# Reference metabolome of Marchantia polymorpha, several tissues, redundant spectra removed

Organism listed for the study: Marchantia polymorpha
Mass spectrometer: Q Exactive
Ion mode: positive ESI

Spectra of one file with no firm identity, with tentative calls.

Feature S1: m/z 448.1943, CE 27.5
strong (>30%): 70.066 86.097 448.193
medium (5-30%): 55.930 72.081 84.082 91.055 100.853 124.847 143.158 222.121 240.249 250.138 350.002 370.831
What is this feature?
By mass alone: 91.055 C7H7+, 86.097 C5H12N+, 72.081 C4H10N+, 70.066 C4H8N+.

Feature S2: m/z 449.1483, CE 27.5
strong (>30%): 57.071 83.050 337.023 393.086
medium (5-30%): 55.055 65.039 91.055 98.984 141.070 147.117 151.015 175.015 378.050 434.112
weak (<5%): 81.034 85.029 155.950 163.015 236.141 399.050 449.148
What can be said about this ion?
[M+H]+ of C19H30O8P2; best candidate, uncertain: CC(C)(C)c1ccc(OP2(=O)OCC3(COP(=O)(O)OC3)CO2)c(C(C)(C)C)c1. (p = 0.54).
Structure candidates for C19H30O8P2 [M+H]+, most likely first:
- 0.54 CC(C)(C)c1ccc(OP2(=O)OCC3(COP(=O)(O)OC3)CO2)c(C(C)(C)C)c1
- 0.46 not listed
Fragment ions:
- 55.055 C4H7+
- 57.071 C4H9+
- 65.039 C5H5+
- 83.050 C5H7O+
- 91.055 C7H7+
- 98.984 H4O4P+
- 141.070 C11H9+
- 147.117 C11H15+
- 151.015 C4H8O4P+
- 163.015 C5H8O4P+
- 175.015 C6H8O4P+
- 449.148 C19H31O8P2+ precursor

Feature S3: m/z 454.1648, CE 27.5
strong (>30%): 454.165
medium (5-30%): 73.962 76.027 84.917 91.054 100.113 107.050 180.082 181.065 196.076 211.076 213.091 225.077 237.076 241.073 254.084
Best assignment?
By mass alone: 107.050 C7H7O+, 100.113 C6H14N+, 91.054 C7H7+.

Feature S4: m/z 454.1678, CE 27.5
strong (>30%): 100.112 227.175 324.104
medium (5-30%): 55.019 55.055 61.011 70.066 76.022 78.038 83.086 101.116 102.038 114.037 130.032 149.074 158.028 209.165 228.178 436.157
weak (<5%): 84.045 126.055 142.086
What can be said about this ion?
Formula candidates: C17H32N3O7S2+ 0.14. By mass alone: 100.112 C6H14N+, 83.086 C6H11+, 70.066 C4H8N+.

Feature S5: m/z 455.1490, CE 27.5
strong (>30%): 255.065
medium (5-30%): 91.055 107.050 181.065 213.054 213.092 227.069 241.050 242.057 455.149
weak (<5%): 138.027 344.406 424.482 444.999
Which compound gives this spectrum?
Tentative composition C28H23O6+.

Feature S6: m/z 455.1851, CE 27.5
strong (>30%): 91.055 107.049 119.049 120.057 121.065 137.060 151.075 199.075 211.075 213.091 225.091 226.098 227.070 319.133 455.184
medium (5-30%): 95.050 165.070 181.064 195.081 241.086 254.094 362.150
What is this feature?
Tentative composition C29H27O5+. (p = 0.83).
Fragment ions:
- 91.055 C7H7+
- 95.050 C6H7O+
- 107.049 C7H7O+
- 119.049 C8H7O+
- 120.057 C8H8O+•
- 121.065 C8H9O+
- 137.060 C8H9O2+
- 151.075 C9H11O2+
- 165.070 C13H9+
- 181.064 C13H9O+
- 195.081 C14H11O+
- 199.075 C13H11O2+
- 211.075 C14H11O2+
- 213.091 C14H13O2+
- 225.091 C15H13O2+
- 227.070 C14H11O3+
- 241.086 C15H13O3+
- 254.094 C16H14O3+•
- 455.184 C29H27O5+ precursor

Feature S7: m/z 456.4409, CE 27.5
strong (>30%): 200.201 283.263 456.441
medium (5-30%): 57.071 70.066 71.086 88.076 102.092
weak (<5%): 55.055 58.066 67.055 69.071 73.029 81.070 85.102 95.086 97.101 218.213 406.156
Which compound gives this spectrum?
Tentative composition C28H58NO3+. (p = 0.89).
Fragment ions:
- 57.071 C4H9+
- 67.055 C5H7+
- 69.071 C5H9+
- 71.086 C5H11+
- 81.070 C6H9+
- 85.102 C6H13+
- 95.086 C7H11+
- 200.201 C12H26NO+
- 218.213 C12H28NO2+
- 456.441 C28H58NO3+ precursor

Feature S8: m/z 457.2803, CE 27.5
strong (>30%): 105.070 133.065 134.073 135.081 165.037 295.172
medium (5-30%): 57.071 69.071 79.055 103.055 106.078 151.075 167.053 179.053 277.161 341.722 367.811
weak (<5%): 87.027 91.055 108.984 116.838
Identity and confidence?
Likely formula C25H44O3S2 ([M+H]+, ion C25H45O3S2+). (p = 0.80).
Fragment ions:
- 57.071 C4H9+
- 69.071 C5H9+
- 79.055 C6H7+
- 87.027 C4H7S+
- 91.055 C7H7+
- 103.055 C8H7+
- 105.070 C8H9+
- 106.078 C8H10+•
- 133.065 C9H9O+
- 134.073 C9H10O+•
- 135.081 C9H11O+
- 151.075 C9H11O2+
- 165.037 C9H9OS+
- 167.053 C9H11OS+
- 179.053 C10H11OS+

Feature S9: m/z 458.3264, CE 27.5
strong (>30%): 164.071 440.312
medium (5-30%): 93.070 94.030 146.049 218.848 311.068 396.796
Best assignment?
Tentative composition C28H44NO4+.

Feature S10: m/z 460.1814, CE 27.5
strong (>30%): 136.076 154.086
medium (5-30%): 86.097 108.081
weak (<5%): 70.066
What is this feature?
Tentative composition C20H30NO11+. (p = 0.87).
Fragment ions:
- 70.066 C4H8N+
- 86.097 C5H12N+
- 108.081 C7H10N+
- 136.076 C8H10NO+
- 154.086 C8H12NO2+

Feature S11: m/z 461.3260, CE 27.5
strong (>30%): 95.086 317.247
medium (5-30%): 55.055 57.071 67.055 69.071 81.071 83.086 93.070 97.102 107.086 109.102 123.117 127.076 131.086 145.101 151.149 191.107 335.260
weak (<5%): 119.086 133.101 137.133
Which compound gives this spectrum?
Likely formula C28H44O5 ([M+H]+, ion C28H45O5+). (p = 0.78).
Structure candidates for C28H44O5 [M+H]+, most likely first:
- 0.37 Chaxine D, CC(C)C(C)CCC(C)C1CCC2C(=CC(=O)OC3(C)CCC(O)CC3=O)C(=O)CCC21C
- 0.63 not listed
Fragment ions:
- 55.055 C4H7+
- 57.071 C4H9+
- 67.055 C5H7+
- 69.071 C5H9+
- 81.071 C6H9+
- 83.086 C6H11+
- 93.070 C7H9+
- 95.086 C7H11+
- 97.102 C7H13+
- 107.086 C8H11+
- 109.102 C8H13+
- 119.086 C9H11+
- 123.117 C9H15+
- 127.076 C7H11O2+
- 131.086 C10H11+
- 133.101 C10H13+
- 137.133 C10H17+
- 145.101 C11H13+
- 151.149 C11H19+
- 191.107 C12H15O2+
- 317.247 C21H33O2+ (loss of C7H12O3)
- 335.260 C21H35O3+ (loss of C7H10O2)

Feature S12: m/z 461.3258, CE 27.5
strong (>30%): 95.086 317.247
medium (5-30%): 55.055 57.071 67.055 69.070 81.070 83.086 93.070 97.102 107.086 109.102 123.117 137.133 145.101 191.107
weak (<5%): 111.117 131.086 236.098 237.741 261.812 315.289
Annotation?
Likely formula C28H44O5 ([M+H]+, ion C28H45O5+). (p = 0.77).
Structure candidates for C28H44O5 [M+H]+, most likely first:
- 0.37 Chaxine D, CC(C)C(C)CCC(C)C1CCC2C(=CC(=O)OC3(C)CCC(O)CC3=O)C(=O)CCC21C
- 0.63 not listed
Fragment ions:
- 55.055 C4H7+
- 57.071 C4H9+
- 67.055 C5H7+
- 69.070 C5H9+
- 81.070 C6H9+
- 83.086 C6H11+
- 93.070 C7H9+
- 95.086 C7H11+
- 97.102 C7H13+
- 107.086 C8H11+
- 109.102 C8H13+
- 123.117 C9H15+
- 131.086 C10H11+
- 137.133 C10H17+
- 145.101 C11H13+
- 191.107 C12H15O2+
- 315.289 C19H39O3+ (loss of C9H6O2)

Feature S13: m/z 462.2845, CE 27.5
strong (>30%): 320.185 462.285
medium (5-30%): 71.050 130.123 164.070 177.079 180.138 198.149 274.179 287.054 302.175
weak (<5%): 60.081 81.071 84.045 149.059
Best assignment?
Tentative composition C26H40NO6+.

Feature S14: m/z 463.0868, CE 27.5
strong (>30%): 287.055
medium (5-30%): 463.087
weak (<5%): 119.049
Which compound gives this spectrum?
Ion formula C21H19O12+; adduct and structure open.

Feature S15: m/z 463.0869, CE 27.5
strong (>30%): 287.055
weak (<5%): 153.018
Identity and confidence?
Ion formula C21H19O12+; adduct and structure open.
